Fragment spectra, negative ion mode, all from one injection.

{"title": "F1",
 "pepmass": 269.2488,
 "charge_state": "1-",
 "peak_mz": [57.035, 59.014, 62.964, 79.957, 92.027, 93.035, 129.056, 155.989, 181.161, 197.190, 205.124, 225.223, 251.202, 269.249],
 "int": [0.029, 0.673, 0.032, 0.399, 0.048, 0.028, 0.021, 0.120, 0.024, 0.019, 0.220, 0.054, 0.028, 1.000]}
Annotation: Ion formula probably C17H33O2-. The spectrum may be mixed. Observed at 0.9 min. Energy setting: 77.

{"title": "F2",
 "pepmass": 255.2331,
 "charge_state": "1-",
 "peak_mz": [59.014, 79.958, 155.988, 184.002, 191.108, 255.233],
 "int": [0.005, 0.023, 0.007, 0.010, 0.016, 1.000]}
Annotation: Ion formula probably C16H31O2-. Possibly formed in the source. Observed at 0.9 min. Energy setting: 77.

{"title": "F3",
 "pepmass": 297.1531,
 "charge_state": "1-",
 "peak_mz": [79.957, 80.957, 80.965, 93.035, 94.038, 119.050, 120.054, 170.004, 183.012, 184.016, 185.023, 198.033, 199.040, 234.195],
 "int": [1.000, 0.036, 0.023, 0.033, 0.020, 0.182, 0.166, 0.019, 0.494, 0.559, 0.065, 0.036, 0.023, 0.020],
 "ann": ["", "", "", "", "", "C8H7O- loss of C8H18O2S", "", "", "C8H7O3S- loss of C8H18", "", "", "", "", ""]}
Annotation: Tentatively 4-decan-3-ylbenzenesulfonic acid, CCCCCCCC(CC)c1ccc(S(=O)(=O)O)cc1 or a related isomer (C16H26O3S, [M-H]-). Class: Benzene and substituted derivatives. Estimated probability 0.50. Observed at 0.8 min. Energy setting: 77.
Structure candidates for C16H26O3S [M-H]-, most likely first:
  4-decan-3-ylbenzenesulfonic acid, CCCCCCCC(CC)c1ccc(S(=O)(=O)O)cc1 25%
  4-decan-5-ylbenzenesulfonic acid, CCCCCC(CCCC)c1ccc(S(=O)(=O)O)cc1 13%
  C10-LAS, CCCCCCC(CCC)c1ccc(S(=O)(=O)O)cc1 10%
  4-decan-2-ylbenzenesulfonic acid, CCCCCCCCC(C)c1ccc(S(=O)(=O)O)cc1 9%
  none of these 43%

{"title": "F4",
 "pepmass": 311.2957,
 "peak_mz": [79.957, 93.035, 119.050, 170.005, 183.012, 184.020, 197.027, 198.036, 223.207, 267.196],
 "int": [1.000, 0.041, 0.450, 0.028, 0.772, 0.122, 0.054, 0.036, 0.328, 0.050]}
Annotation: Ion formula probably C20H39O2-. The spectrum may be mixed. Observed at 0.8 min. Energy setting: 77.

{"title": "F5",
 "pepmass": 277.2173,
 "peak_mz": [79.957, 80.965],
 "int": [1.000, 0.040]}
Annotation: The ion is C18H29O2-. Possibly formed in the source. The spectrum may be mixed. Observed at 0.9 min. Energy setting: 77.

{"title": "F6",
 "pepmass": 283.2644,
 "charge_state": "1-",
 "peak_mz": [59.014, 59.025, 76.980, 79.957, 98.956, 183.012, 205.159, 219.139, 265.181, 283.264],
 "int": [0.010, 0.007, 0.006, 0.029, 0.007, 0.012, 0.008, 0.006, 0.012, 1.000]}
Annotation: C18H35O2-; most likely C18H36O2 as [M-H]-. No structure assigned. Observed at 0.9 min. Energy setting: 77.

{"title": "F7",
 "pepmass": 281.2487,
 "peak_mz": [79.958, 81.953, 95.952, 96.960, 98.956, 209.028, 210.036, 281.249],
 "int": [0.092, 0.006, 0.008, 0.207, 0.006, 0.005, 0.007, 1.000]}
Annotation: The ion is C18H33O2-. Possibly formed in the source. Observed at 0.8 min. Energy setting: 77.

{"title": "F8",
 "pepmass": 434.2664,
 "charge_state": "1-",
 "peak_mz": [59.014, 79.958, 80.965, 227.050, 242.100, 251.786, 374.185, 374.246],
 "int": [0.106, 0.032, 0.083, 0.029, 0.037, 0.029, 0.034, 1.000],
 "ann": ["C2H3O2-", "", "", "", "", "", "", "C21H32N3O3- loss of C2H4O2"]}
Annotation: C23H36N3O5-; most likely C21H33N3O3 as [M+CH3COO]-. No structure assigned. Estimated probability 0.77. Observed at 0.8 min. Energy setting: 77.
Structure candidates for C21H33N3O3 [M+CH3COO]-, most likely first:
  CC(C)(C)C(=O)Nc1cc(NC(=O)C(C)(C)C)cc(NC(=O)C(C)(C)C)c1 49%
  N-[3,5-bis(3-methylbutanoylamino)phenyl]-3-methylbutanamide, CC(C)CC(=O)Nc1cc(NC(=O)CC(C)C)cc(NC(=O)CC(C)C)c1 4%
  none of these 47%

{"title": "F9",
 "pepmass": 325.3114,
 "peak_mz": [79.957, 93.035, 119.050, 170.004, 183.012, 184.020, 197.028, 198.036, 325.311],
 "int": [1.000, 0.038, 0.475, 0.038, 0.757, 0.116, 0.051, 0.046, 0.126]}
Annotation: Ion formula probably C21H41O2-. The spectrum may be mixed. Observed at 0.8 min. Energy setting: 77.

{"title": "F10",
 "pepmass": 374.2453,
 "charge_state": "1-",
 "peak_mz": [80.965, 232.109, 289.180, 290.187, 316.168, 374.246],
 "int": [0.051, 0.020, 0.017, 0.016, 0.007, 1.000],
 "ann": ["", "C12H14N3O2- loss of C9H18O", "C16H23N3O2-•", "C16H24N3O2- loss of C5H8O", "C17H22N3O3- loss of C4H10", "C21H32N3O3- (precursor)"]}
Annotation: Ion formula probably C21H32N3O3-. This ion alone may not settle the call. Estimated probability 0.76. Observed at 0.8 min. Energy setting: 77.

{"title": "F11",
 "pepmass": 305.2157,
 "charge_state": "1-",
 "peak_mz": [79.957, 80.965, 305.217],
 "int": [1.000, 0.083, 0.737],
 "ann": ["", "HO3S-", "C16H33O3S- (precursor)"]}
Annotation: [M-H]- of C16H34O3S; probably 1-Hexadecanesulfonic acid, CCCCCCCCCCCCCCCCS(=O)(=O)O or a near isomer. Estimated probability 0.80. Observed at 0.8 min. Energy setting: 77.
Structure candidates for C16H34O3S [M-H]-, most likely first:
  1-Hexadecanesulfonic acid, CCCCCCCCCCCCCCCCS(=O)(=O)O 80%
  none of these 20%

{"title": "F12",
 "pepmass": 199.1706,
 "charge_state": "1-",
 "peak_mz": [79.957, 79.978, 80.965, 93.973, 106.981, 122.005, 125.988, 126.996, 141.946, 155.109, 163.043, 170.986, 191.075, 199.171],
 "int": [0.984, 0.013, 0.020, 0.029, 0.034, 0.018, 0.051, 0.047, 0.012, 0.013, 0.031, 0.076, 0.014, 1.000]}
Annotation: The ion is C12H23O2-. Observed at 0.9 min. Energy setting: 77.

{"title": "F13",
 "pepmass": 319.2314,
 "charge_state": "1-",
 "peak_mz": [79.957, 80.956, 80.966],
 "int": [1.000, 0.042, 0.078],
 "ann": ["", "", "HO3S-"]}
Annotation: Ion formula probably C17H35O3S-. Estimated probability 0.52. Observed at 0.8 min. Energy setting: 77.
Structure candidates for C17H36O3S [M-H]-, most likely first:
  heptadecane-1-sulfonic acid, CCCCCCCCCCCCCCCCCS(=O)(=O)O 21%
  none of these 79%

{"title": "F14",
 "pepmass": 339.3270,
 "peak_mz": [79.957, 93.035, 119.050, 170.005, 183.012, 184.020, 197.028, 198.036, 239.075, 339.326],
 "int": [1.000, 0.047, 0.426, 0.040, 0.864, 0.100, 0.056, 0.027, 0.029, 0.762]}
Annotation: Ion formula probably C22H43O2-. The spectrum may be mixed. Observed at 0.8 min. Energy setting: 77.

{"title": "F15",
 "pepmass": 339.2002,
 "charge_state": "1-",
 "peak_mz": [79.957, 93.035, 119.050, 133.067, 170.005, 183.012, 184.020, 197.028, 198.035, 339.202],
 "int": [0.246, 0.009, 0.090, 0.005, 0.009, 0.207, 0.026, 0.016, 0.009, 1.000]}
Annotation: Reads as calcium adduct ion (CaC13H35N2O3S-). Estimated probability 0.50. Observed at 0.8 min. Energy setting: 77.

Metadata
Species: Escherichia coli
Instrument: Thermo Orbitrap Exploris 240
Treatment: untreated growth control
Material: bacterial cell pellet
Strain: clinical isolate
Time: 0 h
Title: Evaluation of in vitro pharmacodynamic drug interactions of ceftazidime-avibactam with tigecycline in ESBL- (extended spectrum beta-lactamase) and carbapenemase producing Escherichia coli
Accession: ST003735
